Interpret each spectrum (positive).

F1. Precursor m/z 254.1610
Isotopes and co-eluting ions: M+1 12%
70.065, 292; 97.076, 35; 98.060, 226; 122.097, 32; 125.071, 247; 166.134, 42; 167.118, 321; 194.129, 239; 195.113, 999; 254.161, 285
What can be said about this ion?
[M+H]+ of C11H19N5O2; a weak lead is Verpacamide A, NC(N)=NCCCC1NC(=O)C2CCCN2C1=O or something close to it. Elutes at 5.4 min. CE 50.
Chance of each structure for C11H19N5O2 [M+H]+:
0.59 Verpacamide A, NC(N)=NCCCC1NC(=O)C2CCCN2C1=O
0.41 something else
Peak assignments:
m/z 70.065 C4H8N+
m/z 98.060 C5H8NO+
m/z 125.071 C6H9N2O+
m/z 166.134 C9H16N3+ (loss of C2H4N2O2)
m/z 167.118 C9H15N2O+ (loss of C2H5N3O)
m/z 194.129 C10H16N3O+ (loss of CH4N2O)
m/z 195.113 C10H15N2O2+ (loss of CH5N3)
m/z 254.161 C11H20N5O2+ (precursor)

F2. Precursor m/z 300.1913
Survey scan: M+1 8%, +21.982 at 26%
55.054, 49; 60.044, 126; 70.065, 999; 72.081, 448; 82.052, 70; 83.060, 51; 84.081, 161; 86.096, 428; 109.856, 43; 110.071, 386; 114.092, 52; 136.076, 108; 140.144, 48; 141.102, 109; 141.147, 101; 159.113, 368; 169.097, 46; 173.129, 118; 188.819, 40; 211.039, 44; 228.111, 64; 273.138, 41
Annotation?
Tentative composition C14H26N3O4+. Elutes at 5.4 min. CE 50.
Peak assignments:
m/z 55.054 C4H7+
m/z 60.044 C2H6NO+
m/z 70.065 C4H8N+
m/z 72.081 C4H10N+
m/z 83.060 C4H7N2+
m/z 84.081 C5H10N+
m/z 86.096 C5H12N+
m/z 110.071 C5H8N3+
m/z 114.092 C6H12NO+
m/z 136.076 C8H10NO+
m/z 140.144 C9H18N+
m/z 141.102 C7H13N2O+
m/z 159.113 C7H15N2O2+
m/z 169.097 C8H13N2O2+
m/z 173.129 C8H17N2O2+

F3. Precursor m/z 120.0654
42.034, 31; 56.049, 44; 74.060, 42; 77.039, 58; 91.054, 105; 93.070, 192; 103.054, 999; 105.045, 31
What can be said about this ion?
Ion formula C4H10NO3+; adduct and structure open. The spectrum may be mixed. Elutes at 5.4 min. CE 50.

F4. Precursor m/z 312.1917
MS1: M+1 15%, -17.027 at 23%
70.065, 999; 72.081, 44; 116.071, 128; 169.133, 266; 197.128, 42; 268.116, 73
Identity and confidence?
[M+H]+ of C15H25N3O4; a weak lead is Pro-Val-Pro, CC(C)C(NC(=O)C1CCCN1)C(=O)N1CCCC1C(=O)O or something close to it. Elutes at 5.4 min. CE 50.
Chance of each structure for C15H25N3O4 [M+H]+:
0.64 Pro-Val-Pro, CC(C)C(NC(=O)C1CCCN1)C(=O)N1CCCC1C(=O)O
0.06 Val-pro-pro, CC(C)C(N)C(=O)N1CCCC1C(=O)N1CCCC1C(=O)O
0.30 something else
Peak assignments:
m/z 70.065 C4H8N+
m/z 72.081 C4H10N+
m/z 116.071 C5H10NO2+
m/z 169.133 C9H17N2O+
m/z 197.128 C10H17N2O2+

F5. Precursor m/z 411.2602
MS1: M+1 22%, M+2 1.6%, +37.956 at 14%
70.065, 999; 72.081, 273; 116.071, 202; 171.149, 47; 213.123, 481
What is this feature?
[M+H]+ of C20H34N4O5; a weak lead is CC(C)C(N)C(=O)NC(C(=O)N1CCCC1C(=O)N1CCCC1C(=O)O)C(C)C or something close to it. Elutes at 5.4 min. CE 50.
Chance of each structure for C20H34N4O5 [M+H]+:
0.56 CC(C)C(N)C(=O)NC(C(=O)N1CCCC1C(=O)N1CCCC1C(=O)O)C(C)C
0.44 something else
Peak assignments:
m/z 70.065 C4H8N+
m/z 72.081 C4H10N+
m/z 116.071 C5H10NO2+
m/z 171.149 C9H19N2O+
m/z 213.123 C10H17N2O3+

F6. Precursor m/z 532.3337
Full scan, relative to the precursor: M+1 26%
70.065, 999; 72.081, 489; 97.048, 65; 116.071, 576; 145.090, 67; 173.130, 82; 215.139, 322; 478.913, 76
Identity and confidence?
Fragments with one fitting formula: 116.071 C5H10NO2+, 72.081 C4H10N+, 70.065 C4H8N+. Often a marker: 70.065 (proline immonium); isomers are possible. Elutes at 5.4 min. CE 50.

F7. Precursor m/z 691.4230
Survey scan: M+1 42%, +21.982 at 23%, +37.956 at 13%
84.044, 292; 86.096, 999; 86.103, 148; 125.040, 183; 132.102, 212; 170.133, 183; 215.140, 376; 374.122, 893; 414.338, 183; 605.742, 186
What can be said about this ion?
Fragments with one fitting formula: 132.102 C6H14NO2+, 86.096 C5H12N+, 84.044 C4H6NO+. Often a marker: 86.096 (leucine or isoleucine immonium), 84.044 (glutamate or glutamine fragment); isomers are possible. Elutes at 5.4 min. CE 50.

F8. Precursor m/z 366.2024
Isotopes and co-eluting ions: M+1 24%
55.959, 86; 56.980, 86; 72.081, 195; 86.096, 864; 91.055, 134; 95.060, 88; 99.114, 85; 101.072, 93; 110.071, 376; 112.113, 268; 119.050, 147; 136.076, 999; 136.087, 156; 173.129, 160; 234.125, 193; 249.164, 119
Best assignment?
[M+H]+ of C18H27N3O5; a weak lead is Tyr-Ala-Ile, CCC(C)C(NC(=O)C(C)NC(=O)C(N)Cc1ccc(O)cc1)C(=O)O or something close to it. Elutes at 5.4 min. CE 50.
Peak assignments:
m/z 72.081 C4H10N+
m/z 86.096 C5H12N+
m/z 91.055 C7H7+
m/z 95.060 C5H7N2+
m/z 101.072 C4H9N2O+
m/z 110.071 C5H8N3+
m/z 112.113 C7H14N+
m/z 119.050 C8H7O+
m/z 136.076 C8H10NO+
m/z 136.087 C7H10N3+
m/z 173.129 C8H17N2O2+
m/z 234.125 C14H18O3+•

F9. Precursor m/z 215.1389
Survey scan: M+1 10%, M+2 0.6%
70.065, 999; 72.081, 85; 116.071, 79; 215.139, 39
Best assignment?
Likely H-Pro-Val-OH, CC(C)C(NC(=O)C1CCCN1)C(=O)O or a close isomer (C10H18N2O3, [M+H]+). Likely class: Carboxylic acids and derivatives. Elutes at 5.4 min. CE 50.
Chance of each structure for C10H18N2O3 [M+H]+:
0.78 H-Pro-Val-OH, CC(C)C(NC(=O)C1CCCN1)C(=O)O
0.22 something else
Peak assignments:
m/z 70.065 C4H8N+
m/z 72.081 C4H10N+
m/z 116.071 C5H10NO2+ (loss of C5H9NO)
m/z 215.139 C10H19N2O3+ (precursor)

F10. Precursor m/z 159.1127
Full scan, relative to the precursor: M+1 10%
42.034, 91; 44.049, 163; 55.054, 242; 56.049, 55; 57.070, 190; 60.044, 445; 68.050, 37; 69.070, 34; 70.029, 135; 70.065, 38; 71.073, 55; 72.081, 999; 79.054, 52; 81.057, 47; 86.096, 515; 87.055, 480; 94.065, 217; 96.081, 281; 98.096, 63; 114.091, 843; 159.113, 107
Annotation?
Ion C7H15N2O2+, likely [M+H]+ of C7H14N2O2; structure open. Likely class: Carboxylic acids and derivatives. Elutes at 5.4 min. CE 50.
Peak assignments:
m/z 42.034 C2H4N+
m/z 44.049 C2H6N+
m/z 55.054 C4H7+
m/z 56.049 C3H6N+
m/z 57.070 C4H9+
m/z 60.044 C2H6NO+ (loss of C5H9NO)
m/z 70.029 C3H4NO+ (loss of C4H11NO)
m/z 72.081 C4H10N+ (loss of C3H5NO2)
m/z 79.054 C6H7+ (loss of CH8N2O2)
m/z 86.096 C5H12N+ (loss of C2H3NO2)
m/z 87.055 C3H7N2O+ (loss of C4H8O)
m/z 94.065 C6H8N+ (loss of CH7NO2)
m/z 96.081 C6H10N+ (loss of CH5NO2)
m/z 98.096 C6H12N+ (loss of CH3NO2)
m/z 114.091 C6H12NO+ (loss of CH3NO)
m/z 159.113 C7H15N2O2+ (precursor)

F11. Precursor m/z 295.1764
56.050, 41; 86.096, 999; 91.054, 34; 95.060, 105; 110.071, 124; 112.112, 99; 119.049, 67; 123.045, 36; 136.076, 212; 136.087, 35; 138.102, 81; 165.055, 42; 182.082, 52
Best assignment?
Tentative composition C14H23N4O3+. This ion alone may not settle the call. The spectrum may be mixed. Elutes at 5.4 min. CE 50.
Peak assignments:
m/z 56.050 C3H6N+
m/z 86.096 C5H12N+
m/z 95.060 C5H7N2+
m/z 110.071 C5H8N3+
m/z 112.112 C7H14N+
m/z 119.049 C8H7O+
m/z 136.076 C8H10NO+
m/z 138.102 C7H12N3+
m/z 165.055 C9H9O3+
m/z 182.082 C9H12NO3+

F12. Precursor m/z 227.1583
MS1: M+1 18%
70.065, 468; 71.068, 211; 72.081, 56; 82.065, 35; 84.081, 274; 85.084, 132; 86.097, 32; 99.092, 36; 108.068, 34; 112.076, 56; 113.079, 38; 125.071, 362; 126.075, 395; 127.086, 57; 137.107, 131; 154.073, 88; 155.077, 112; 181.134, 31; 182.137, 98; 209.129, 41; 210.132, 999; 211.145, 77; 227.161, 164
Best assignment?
Ion formula C11H20N3O2+; adduct and structure open. What was isolated is the M+1 isotope of that ion. Elutes at 5.4 min. CE 50.

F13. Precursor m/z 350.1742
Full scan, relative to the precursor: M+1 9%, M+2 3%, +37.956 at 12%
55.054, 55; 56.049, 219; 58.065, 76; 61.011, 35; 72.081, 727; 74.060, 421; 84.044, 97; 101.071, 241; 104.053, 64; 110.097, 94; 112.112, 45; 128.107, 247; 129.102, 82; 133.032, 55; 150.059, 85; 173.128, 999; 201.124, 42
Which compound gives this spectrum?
[M+H]+ of C14H27N3O5S; a weak lead is Thr-Val-Met, CSCCC(NC(=O)C(NC(=O)C(N)C(C)O)C(C)C)C(=O)O or something close to it. Elutes at 5.4 min. CE 50.
Chance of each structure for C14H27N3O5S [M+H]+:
0.68 Thr-Val-Met, CSCCC(NC(=O)C(NC(=O)C(N)C(C)O)C(C)C)C(=O)O
0.05 Val-Thr-Met, CSCCC(NC(=O)C(NC(=O)C(N)C(C)C)C(C)O)C(=O)O
0.27 something else
Peak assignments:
m/z 55.054 C4H7+
m/z 56.049 C3H6N+
m/z 58.065 C3H8N+
m/z 72.081 C4H10N+
m/z 74.060 C3H8NO+
m/z 84.044 C4H6NO+
m/z 101.071 C4H9N2O+
m/z 104.053 C4H10NS+
m/z 110.097 C7H12N+
m/z 112.112 C7H14N+
m/z 128.107 C7H14NO+
m/z 129.102 C6H13N2O+
m/z 133.032 C5H9O2S+
m/z 150.059 C5H12NO2S+
m/z 173.128 C8H17N2O2+
m/z 201.124 C9H17N2O3+

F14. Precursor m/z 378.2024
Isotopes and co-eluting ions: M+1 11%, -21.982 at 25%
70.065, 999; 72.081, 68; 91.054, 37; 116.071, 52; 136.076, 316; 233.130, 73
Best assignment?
[M+H]+ of C19H27N3O5; a weak lead is Pro-Tyr-Val, CC(C)C(NC(=O)C(Cc1ccc(O)cc1)NC(=O)C1CCCN1)C(=O)O or something close to it. Elutes at 5.4 min. CE 50.
Chance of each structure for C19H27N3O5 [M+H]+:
0.20 Pro-Tyr-Val, CC(C)C(NC(=O)C(Cc1ccc(O)cc1)NC(=O)C1CCCN1)C(=O)O
0.07 Val-Tyr-Pro, CC(C)C(N)C(=O)NC(Cc1ccc(O)cc1)C(=O)N1CCCC1C(=O)O
0.06 Tyr-Val-Pro, CC(C)C(NC(=O)C(N)Cc1ccc(O)cc1)C(=O)N1CCCC1C(=O)O
0.67 something else
Peak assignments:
m/z 70.065 C4H8N+
m/z 72.081 C4H10N+
m/z 116.071 C5H10NO2+
m/z 136.076 C8H10NO+

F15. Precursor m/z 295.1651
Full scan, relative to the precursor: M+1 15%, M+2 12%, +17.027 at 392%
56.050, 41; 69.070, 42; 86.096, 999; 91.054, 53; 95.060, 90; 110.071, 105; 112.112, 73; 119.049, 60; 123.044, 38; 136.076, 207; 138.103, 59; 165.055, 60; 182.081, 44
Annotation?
[M+H]+ of C15H22N2O4; a weak lead is H-Tyr-Ile-OH, CCC(C)C(NC(=O)C(N)Cc1ccc(O)cc1)C(=O)O or something close to it. Likely class: Carboxylic acids and derivatives. Elutes at 5.4 min. CE 50.
Chance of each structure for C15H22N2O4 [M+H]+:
0.23 H-Tyr-Ile-OH, CCC(C)C(NC(=O)C(N)Cc1ccc(O)cc1)C(=O)O
0.07 H-Tyr-Leu-OH, CC(C)CC(NC(=O)C(N)Cc1ccc(O)cc1)C(=O)O
0.70 something else
Peak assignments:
m/z 56.050 C3H6N+
m/z 69.070 C5H9+
m/z 86.096 C5H12N+
m/z 91.054 C7H7+
m/z 95.060 C5H7N2+
m/z 112.112 C7H14N+
m/z 119.049 C8H7O+
m/z 136.076 C8H10NO+
m/z 165.055 C9H9O3+
m/z 182.081 C9H12NO3+

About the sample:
Source: Escherichia coli
Mass spectrometer: Thermo Orbitrap Exploris 240
Strain: clinical isolate
Dose: 4x MIC
Material: culture supernatant
Time: 2 h
Project: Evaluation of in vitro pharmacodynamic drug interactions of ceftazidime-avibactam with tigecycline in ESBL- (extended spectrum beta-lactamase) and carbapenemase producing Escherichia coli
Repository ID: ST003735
